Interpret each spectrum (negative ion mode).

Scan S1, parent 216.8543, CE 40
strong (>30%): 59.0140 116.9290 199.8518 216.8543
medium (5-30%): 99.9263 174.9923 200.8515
Likely inorganic or metal-containing ion. Estimated probability 0.80. RT = 4.1 min

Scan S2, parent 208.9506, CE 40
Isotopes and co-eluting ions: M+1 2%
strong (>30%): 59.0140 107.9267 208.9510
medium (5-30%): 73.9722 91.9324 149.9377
Likely inorganic or metal-containing ion. Estimated probability 0.80. RT = 4.1 min

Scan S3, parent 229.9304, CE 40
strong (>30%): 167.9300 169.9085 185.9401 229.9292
Likely inorganic or metal-containing ion. Estimated probability 0.80. RT = 4.1 min

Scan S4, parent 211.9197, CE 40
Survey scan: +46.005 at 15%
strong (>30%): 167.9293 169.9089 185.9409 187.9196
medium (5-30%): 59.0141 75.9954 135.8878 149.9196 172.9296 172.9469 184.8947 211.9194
Likely inorganic or metal-containing ion. Estimated probability 0.80. RT = 4.1 min

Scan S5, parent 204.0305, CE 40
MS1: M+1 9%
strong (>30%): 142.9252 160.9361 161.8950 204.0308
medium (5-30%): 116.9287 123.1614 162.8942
Likely inorganic or metal-containing ion. Estimated probability 0.80. RT = 4.1 min

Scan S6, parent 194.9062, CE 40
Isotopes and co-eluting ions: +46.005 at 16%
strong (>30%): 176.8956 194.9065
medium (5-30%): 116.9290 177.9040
Likely inorganic or metal-containing ion. Estimated probability 0.80. RT = 4.1 min

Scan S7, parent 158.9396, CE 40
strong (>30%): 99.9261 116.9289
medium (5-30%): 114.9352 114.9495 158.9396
Likely inorganic or metal-containing ion. Estimated probability 0.80. RT = 4.2 min

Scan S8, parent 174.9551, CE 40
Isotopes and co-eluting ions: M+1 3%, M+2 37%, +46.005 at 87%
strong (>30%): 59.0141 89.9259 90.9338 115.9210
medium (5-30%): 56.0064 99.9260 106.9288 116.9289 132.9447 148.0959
Likely inorganic or metal-containing ion. Estimated probability 0.80. RT = 4.2 min

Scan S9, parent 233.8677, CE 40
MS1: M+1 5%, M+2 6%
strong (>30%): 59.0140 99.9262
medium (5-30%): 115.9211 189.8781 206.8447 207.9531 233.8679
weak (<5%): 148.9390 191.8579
Likely inorganic or metal-containing ion. Estimated probability 0.80. RT = 4.2 min

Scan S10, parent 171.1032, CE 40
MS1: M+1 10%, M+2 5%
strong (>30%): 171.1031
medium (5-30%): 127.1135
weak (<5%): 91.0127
The ion is C9H15O3-. This scan alone may not settle the call. Estimated probability 0.96. RT = 4.2 min

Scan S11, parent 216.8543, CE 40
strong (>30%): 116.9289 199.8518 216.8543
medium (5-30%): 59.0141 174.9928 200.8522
Likely inorganic or metal-containing ion. Estimated probability 0.80. RT = 4.2 min

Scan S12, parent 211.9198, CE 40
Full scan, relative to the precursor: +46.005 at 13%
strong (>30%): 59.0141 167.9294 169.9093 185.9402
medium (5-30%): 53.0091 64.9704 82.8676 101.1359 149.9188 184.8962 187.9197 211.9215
Likely inorganic or metal-containing ion. Estimated probability 0.80. RT = 4.3 min

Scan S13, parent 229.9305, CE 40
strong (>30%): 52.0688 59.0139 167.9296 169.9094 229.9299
Likely inorganic or metal-containing ion. This scan alone may not settle the call. Estimated probability 0.78. RT = 4.3 min

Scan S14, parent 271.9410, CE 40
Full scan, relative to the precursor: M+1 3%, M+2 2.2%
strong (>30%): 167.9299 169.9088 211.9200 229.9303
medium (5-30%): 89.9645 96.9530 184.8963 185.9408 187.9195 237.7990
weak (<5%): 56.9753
Likely inorganic or metal-containing ion. Estimated probability 0.80. RT = 4.3 min

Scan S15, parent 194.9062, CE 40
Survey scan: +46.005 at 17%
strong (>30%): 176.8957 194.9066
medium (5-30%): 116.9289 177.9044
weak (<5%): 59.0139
Likely inorganic or metal-containing ion. Estimated probability 0.80. RT = 4.3 min

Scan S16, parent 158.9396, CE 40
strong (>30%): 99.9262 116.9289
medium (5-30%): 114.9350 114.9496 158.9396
Likely inorganic or metal-containing ion. Estimated probability 0.80. RT = 4.3 min

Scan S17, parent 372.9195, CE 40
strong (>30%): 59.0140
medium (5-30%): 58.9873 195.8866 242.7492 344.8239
Likely inorganic or metal-containing ion. Estimated probability 0.65. RT = 4.3 min

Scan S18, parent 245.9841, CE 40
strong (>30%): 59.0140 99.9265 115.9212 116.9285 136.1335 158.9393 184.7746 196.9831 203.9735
Likely inorganic or metal-containing ion. Estimated probability 0.80. RT = 4.3 min

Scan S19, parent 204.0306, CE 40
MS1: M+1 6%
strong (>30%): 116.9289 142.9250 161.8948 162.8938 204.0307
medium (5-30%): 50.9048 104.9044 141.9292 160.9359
Likely inorganic or metal-containing ion. Estimated probability 0.80. RT = 4.4 min

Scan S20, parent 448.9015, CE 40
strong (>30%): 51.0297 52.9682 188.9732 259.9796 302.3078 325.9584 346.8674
Likely inorganic or metal-containing ion. Estimated probability 0.65. RT = 4.4 min

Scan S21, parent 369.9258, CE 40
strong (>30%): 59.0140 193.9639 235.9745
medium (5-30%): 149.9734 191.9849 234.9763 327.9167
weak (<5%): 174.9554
Likely inorganic or metal-containing ion. Estimated probability 0.80. RT = 4.4 min

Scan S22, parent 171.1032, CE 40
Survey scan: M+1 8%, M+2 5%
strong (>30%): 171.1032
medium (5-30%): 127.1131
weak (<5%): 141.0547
The ion is C9H15O3-. This scan alone may not settle the call. Estimated probability 0.95. RT = 4.4 min

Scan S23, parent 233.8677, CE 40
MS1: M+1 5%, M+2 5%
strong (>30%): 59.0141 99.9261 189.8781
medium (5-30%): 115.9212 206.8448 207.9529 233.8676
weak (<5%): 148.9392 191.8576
Likely inorganic or metal-containing ion. Estimated probability 0.80. RT = 4.4 min

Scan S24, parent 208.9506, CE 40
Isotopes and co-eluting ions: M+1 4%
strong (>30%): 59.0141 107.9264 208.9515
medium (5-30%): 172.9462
Likely inorganic or metal-containing ion. This scan alone may not settle the call. Estimated probability 0.78. RT = 4.4 min

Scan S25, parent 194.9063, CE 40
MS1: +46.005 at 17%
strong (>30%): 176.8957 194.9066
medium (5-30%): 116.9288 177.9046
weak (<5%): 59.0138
Likely inorganic or metal-containing ion. Estimated probability 0.80. RT = 4.5 min

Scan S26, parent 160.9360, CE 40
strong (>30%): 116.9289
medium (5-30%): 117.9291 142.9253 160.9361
Likely inorganic or metal-containing ion. Estimated probability 0.80. RT = 4.5 min

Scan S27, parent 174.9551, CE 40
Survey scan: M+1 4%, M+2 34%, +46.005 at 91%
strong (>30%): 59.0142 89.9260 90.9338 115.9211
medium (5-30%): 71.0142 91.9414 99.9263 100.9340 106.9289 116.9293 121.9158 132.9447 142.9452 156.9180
Likely inorganic or metal-containing ion. Estimated probability 0.80. RT = 4.5 min

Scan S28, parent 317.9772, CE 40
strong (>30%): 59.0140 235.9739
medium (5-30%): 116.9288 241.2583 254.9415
Likely salt cluster ion: C6H11NO8PNaK-. This scan alone may not settle the call. Estimated probability 0.81. RT = 4.5 min

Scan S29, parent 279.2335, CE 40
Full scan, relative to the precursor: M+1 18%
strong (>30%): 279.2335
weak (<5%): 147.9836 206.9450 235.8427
Ion formula probably C18H31O2-. RT = 4.5 min

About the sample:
Source: Mus musculus
MS platform: Thermo Q Exactive HF hybrid Orbitrap
This injection: strain: FVB129 (wild-type control for FMR1); material: anterior cingulate cortex; genotype: wild type; sample source: Anterior Cingulate Cortex; treatment: WT; chromatography: Reversed phase; Thermo Hypersil GOLD aQ (100 x 2.1mm,1.9um)
Study: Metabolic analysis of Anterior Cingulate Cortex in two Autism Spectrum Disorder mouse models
